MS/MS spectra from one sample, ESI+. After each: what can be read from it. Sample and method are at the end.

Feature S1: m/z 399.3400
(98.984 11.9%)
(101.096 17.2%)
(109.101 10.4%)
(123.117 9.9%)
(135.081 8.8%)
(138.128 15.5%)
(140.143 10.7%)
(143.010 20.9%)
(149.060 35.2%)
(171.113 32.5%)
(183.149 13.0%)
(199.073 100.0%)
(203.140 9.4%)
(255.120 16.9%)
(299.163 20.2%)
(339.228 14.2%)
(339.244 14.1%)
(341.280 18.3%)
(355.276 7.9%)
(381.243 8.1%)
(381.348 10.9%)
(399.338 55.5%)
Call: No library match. Formula: undetermined. By mass alone: 140.143 C9H18N+, 138.128 C9H16N+, 135.081 C9H11O+, 123.117 C9H15+, 109.101 C8H13+. RT 17.0 min.

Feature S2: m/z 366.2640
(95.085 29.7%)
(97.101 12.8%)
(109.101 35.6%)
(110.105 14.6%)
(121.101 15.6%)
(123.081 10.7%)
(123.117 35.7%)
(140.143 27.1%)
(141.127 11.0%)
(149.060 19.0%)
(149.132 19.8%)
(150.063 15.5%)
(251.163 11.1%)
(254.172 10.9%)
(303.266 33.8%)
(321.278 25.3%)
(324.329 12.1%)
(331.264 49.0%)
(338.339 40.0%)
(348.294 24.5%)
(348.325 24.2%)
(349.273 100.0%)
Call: Composition C21H36NO4+; not identified further. A better scan would help confirm this. RT 17.1 min.

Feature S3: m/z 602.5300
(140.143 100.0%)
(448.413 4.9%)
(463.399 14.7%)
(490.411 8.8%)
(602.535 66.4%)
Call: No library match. Formula candidates: C39H72NOS+ (71% of fragment height). By mass alone: 140.143 C9H18N+. RT 17.2 min.

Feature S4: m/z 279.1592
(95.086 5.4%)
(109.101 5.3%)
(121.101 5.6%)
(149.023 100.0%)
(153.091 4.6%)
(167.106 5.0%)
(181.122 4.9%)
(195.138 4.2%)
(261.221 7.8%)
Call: Peaks explained: 181.122 C11H17O2+, 167.106 C10H15O2+, 149.023 C8H5O3+, 121.101 C9H13+, 109.101 C8H13+, 95.086 C7H11+. Likely formula C16H22O4 ([M+H]+, ion C16H23O4+). Class: Benzene and substituted derivatives. RT 17.2 min.
Candidates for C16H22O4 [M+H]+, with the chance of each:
- 24% Dibutyl phthalate, CCCCOC(=O)c1ccccc1C(=O)OCCCC
- 11% Diisobutyl phthalate, CC(C)COC(=O)c1ccccc1C(=O)OCC(C)C
- 11% Octyl hydrogen phthalate, CCCCCCCCOC(=O)c1ccccc1C(=O)O
- 7% MEHP, CCCCC(CC)COC(=O)c1ccccc1C(=O)O
- 47% something else

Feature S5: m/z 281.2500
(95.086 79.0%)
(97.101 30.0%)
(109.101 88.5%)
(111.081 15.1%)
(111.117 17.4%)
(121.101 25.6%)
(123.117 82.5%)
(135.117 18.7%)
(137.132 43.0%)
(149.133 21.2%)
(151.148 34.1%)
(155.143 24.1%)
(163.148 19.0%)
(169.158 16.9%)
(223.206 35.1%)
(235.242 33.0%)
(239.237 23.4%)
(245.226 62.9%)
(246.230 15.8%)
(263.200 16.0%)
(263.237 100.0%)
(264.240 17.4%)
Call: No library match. Formula: undetermined. RT 17.2 min.

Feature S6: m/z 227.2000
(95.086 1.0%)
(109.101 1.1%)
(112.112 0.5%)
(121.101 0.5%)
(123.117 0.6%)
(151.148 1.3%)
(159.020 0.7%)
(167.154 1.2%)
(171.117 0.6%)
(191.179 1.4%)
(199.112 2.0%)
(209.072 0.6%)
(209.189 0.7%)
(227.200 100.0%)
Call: Main product ions: 191.179 C14H23+, 151.148 C11H19+, 109.101 C8H13+, 95.086 C7H11+. Likely formula C14H26O2 ([M+H]+, ion C14H27O2+). RT 17.3 min.

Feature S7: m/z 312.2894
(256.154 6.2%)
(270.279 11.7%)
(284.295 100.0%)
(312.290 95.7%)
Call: Likely formula C19H37NO2 ([M+H]+, ion C19H38NO2+). RT 17.3 min.
Candidates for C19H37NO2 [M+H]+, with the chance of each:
- 19% N-formyloctadecanamide, CCCCCCCCCCCCCCCCCC(=O)NC=O
- 81% something else

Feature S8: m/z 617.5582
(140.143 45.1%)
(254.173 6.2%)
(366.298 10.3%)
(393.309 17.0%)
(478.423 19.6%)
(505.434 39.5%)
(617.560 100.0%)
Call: Reads as inorganic or metal-containing ion. A better scan would help confirm this. RT 17.3 min.

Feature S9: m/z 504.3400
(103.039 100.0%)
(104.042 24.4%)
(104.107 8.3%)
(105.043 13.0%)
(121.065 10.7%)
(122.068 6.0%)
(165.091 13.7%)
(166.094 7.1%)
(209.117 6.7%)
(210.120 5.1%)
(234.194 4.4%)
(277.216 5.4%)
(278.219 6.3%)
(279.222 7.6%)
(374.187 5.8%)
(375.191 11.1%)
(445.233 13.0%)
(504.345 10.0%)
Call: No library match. Formula: undetermined. By mass alone: 104.107 C5H14NO+, 103.039 C4H7O3+. RT 17.4 min.

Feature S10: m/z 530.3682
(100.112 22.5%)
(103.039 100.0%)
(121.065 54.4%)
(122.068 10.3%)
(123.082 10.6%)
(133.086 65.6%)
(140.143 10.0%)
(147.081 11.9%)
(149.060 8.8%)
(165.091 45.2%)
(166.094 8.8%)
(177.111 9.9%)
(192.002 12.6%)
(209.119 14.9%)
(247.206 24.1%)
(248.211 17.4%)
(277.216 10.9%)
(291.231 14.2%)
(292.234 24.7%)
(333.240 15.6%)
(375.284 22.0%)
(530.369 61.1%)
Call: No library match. Formula: undetermined. By mass alone: 140.143 C9H18N+, 103.039 C4H7O3+, 100.112 C6H14N+. RT 17.4 min.

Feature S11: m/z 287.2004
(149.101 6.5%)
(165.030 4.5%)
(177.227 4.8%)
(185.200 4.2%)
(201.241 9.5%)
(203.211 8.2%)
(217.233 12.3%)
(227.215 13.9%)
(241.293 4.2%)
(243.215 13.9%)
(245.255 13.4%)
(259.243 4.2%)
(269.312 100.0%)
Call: Composition C19H27O2+; not identified further. A better scan would help confirm this. Some main peaks are unassigned, so the spectrum may be mixed. RT 17.4 min.

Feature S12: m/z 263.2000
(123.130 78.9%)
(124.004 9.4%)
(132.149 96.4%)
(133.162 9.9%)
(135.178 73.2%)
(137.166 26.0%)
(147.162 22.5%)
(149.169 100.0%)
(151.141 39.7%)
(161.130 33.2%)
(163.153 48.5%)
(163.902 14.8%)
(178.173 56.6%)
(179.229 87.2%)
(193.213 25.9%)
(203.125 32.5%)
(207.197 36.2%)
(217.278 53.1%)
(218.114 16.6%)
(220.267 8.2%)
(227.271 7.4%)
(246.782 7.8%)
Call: Best ion formula, uncertain: C17H27O2+. RT 17.4 min.

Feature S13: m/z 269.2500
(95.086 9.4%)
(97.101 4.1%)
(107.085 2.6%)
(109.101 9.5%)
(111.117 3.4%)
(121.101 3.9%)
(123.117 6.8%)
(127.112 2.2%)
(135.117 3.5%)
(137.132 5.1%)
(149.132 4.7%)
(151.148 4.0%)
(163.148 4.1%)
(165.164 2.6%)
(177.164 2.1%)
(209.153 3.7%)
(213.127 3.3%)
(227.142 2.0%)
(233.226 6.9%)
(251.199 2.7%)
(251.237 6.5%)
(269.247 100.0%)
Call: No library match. Formula: undetermined. RT 17.5 min.

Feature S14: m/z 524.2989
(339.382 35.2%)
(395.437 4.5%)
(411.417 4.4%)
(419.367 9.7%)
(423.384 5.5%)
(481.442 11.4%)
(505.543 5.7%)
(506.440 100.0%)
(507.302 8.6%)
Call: Composition C24H47NO9P+; not identified further. A better scan would help confirm this. Some main peaks are unassigned, so the spectrum may be mixed. RT 17.5 min.

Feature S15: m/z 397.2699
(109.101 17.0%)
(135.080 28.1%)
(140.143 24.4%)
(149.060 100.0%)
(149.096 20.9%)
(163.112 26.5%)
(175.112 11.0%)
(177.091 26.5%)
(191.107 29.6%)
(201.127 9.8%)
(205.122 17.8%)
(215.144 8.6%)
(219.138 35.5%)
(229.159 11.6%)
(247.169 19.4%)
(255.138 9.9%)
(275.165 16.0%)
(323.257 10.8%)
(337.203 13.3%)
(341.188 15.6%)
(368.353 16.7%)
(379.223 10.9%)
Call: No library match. Formula: undetermined. By mass alone: 140.143 C9H18N+, 109.101 C8H13+. RT 17.5 min.

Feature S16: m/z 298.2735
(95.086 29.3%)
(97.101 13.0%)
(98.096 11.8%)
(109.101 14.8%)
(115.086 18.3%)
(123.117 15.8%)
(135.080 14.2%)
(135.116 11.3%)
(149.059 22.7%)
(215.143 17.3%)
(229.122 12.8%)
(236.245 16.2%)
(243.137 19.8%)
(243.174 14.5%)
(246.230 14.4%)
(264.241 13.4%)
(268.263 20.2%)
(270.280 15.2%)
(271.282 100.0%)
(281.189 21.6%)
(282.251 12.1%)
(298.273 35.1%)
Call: Best ion formula, uncertain: C18H36NO2+. RT 17.6 min.

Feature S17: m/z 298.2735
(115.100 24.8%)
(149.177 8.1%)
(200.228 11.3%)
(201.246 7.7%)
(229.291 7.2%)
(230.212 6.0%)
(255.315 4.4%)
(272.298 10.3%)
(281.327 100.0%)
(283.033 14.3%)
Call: Composition C18H36NO2+; not identified further. Some main peaks are unassigned, so the spectrum may be mixed. RT 17.6 min.

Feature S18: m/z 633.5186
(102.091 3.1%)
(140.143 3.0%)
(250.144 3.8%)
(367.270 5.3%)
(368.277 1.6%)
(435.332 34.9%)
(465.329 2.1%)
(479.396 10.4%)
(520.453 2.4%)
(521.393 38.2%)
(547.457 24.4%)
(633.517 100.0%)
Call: Reads as inorganic or metal-containing ion. A better scan would help confirm this. RT 17.6 min.

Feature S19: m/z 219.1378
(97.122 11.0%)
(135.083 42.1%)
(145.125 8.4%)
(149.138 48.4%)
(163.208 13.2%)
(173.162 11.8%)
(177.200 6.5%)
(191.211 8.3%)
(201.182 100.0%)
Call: Best ion formula, uncertain: C14H19O2+. A better scan would help confirm this. Some main peaks are unassigned, so the spectrum may be mixed. RT 17.7 min.

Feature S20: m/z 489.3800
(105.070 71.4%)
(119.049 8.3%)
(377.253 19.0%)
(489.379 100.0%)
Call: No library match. Formula candidates: C27H53O7+ (89% of fragment height). By mass alone: 105.070 C8H9+. RT 17.7 min.

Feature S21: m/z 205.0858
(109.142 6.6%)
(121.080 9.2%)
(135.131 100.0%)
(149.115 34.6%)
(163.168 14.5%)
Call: Composition C12H13O3+; not identified further. A better scan would help confirm this. Some main peaks are unassigned, so the spectrum may be mixed. RT 17.8 min.

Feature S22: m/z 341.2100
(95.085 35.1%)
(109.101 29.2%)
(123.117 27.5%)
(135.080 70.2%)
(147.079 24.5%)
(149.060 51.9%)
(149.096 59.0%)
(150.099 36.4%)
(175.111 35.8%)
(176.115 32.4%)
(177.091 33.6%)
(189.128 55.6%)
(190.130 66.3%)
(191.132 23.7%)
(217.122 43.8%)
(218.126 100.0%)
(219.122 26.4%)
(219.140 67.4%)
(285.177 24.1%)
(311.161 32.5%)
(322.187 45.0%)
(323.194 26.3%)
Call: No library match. Formula: undetermined. By mass alone: 123.117 C9H15+, 109.101 C8H13+, 95.085 C7H11+. RT 17.8 min.

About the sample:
Organism: Homo sapiens
Acquired on: LTQ Orbitrap Velos
Material: primary human airway epithelial cells
Treatment: mock infection
Time: 24 h
Method: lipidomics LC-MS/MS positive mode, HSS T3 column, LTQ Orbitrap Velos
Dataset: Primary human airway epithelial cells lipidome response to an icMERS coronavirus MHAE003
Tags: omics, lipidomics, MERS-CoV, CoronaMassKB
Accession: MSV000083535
